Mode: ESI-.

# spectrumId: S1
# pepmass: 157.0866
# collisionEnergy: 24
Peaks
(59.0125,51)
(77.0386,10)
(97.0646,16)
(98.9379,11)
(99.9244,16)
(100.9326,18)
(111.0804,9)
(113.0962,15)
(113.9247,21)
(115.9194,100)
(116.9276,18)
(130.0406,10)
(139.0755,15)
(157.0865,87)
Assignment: Not annotated. The spectrum may be mixed. Eluted at 0.1 min.

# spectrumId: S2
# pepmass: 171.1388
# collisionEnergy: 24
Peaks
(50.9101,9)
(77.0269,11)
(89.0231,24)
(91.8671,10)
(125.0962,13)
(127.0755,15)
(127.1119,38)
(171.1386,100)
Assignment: Neutral losses: C2H6O to 125.0962. The spectrum may be mixed. Eluted at 0.1 min.

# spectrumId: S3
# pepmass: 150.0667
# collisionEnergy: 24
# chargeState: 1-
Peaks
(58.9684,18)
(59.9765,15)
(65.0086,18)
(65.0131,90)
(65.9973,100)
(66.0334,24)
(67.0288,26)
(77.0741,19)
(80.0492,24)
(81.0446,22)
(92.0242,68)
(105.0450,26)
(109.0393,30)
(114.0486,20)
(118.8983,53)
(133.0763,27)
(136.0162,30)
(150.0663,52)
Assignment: Neutral losses: CH3NO to 105.0450. Eluted at 0.0 min.

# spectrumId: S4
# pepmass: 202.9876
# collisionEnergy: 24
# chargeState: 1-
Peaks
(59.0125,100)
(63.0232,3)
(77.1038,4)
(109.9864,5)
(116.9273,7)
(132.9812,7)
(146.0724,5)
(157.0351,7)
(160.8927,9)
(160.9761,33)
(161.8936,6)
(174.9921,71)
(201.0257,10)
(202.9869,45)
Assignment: Neutral losses: CO to 174.9921, C2H2O to 160.9761. Eluted at 0.2 min.

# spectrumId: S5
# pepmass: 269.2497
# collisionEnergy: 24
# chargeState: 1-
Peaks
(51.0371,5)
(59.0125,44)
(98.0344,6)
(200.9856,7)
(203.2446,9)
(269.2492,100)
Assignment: Ion C17H33O2-, likely [M-H]- of C17H34O2; structure open. A better scan would help confirm this. Confidence 0.89. The spectrum may be mixed. Eluted at 0.2 min.
Assigned peaks: 59.0125 C2H3O2-; 269.2492 C17H33O2- precursor
Structure candidates for C17H34O2 [M-H]-, most likely first: 17-hydroxyheptadecanal, O=CCCCCCCCCCCCCCCCCO, p=12%; heptadec-4-ene-1,2-diol, CCCCCCCCCCCCC=CCC(O)CO, p=7%; 17-hydroxyheptadecan-2-one, CC(=O)CCCCCCCCCCCCCCCO, p=3%; none of these, p=78%

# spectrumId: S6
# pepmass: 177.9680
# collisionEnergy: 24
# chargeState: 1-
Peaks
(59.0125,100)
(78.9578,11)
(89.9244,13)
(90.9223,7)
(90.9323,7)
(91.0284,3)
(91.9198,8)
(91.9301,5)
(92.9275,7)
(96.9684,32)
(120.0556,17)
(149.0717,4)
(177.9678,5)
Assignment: Likely inorganic or metal-containing ion. Confidence 0.80. Eluted at 0.2 min.

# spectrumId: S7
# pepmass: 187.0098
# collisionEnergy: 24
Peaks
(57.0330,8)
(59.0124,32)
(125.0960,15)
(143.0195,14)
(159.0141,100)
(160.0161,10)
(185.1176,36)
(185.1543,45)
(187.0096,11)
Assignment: Neutral losses: CO to 159.0141, CO2 to 143.0195. Eluted at 0.1 min.

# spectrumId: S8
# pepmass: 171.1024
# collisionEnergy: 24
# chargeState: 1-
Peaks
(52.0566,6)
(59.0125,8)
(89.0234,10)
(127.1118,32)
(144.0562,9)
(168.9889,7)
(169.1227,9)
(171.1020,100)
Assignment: Ion formula probably C9H15O3-. A better scan would help confirm this. Confidence 0.89. The spectrum may be mixed. Eluted at 0.2 min.
Assigned peaks: 59.0125 C2H3O2- (loss of C7H12O); 89.0234 C3H5O3- (loss of C6H10); 127.1118 C8H15O- (loss of CO2); 171.1020 C9H15O3- precursor

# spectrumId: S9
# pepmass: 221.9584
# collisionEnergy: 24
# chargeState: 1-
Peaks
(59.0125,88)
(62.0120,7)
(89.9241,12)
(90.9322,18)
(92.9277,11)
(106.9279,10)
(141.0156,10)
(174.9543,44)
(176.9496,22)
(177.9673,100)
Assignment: Likely inorganic or metal-containing ion. Confidence 0.80. Eluted at 0.2 min.

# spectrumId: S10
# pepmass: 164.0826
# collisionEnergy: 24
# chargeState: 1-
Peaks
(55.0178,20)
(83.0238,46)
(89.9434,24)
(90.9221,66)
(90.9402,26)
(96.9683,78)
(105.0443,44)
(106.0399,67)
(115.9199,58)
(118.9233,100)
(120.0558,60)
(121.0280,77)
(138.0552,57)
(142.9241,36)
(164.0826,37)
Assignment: No confident match or formula. Eluted at 0.1 min.

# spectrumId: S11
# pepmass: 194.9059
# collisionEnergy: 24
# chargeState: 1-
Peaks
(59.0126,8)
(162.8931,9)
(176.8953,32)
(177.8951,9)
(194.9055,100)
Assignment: Likely inorganic or metal-containing ion. Confidence 0.65. Eluted at 0.2 min.

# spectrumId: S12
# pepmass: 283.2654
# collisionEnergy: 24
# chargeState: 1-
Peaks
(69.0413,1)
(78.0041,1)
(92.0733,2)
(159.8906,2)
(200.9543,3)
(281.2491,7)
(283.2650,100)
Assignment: Composition C18H35O2-; not identified further. A better scan would help confirm this. Eluted at 0.2 min.

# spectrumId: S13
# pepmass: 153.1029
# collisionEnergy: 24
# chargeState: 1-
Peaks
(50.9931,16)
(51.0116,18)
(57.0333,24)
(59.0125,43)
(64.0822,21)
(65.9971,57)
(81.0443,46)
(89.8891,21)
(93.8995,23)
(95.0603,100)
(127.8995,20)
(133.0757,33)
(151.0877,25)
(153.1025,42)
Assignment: Not annotated. Eluted at 0.1 min.

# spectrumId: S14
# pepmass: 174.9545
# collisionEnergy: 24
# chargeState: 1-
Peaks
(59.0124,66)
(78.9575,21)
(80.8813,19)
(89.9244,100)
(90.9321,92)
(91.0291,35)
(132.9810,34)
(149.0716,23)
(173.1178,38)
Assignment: Likely inorganic or metal-containing ion. A better scan would help confirm this. Confidence 0.78. The spectrum may be mixed. Eluted at 0.1 min.

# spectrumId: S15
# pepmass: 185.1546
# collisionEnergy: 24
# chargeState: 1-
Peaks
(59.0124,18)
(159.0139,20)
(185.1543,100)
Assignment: Ion formula probably C11H21O2-. A better scan would help confirm this. The spectrum may be mixed. Eluted at 0.1 min.

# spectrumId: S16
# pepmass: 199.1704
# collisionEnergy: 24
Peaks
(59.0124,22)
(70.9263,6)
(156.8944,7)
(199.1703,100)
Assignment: Ion formula probably C12H23O2-. Eluted at 0.0 min.

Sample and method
Organism or sample type: Homo sapiens
Acquired on: Thermo Q Exactive Orbitrap
Study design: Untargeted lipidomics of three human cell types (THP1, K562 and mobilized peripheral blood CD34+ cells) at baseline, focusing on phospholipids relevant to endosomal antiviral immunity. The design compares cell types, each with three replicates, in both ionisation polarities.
Sample: strain: mobilized peripheral blood CD34+ cells; material: cultured cells; chromatography: Reversed phase; ACQUITY UPLC HSS T3 (150 x 2.1mm,1.8um); group: mPB-CD34+
Data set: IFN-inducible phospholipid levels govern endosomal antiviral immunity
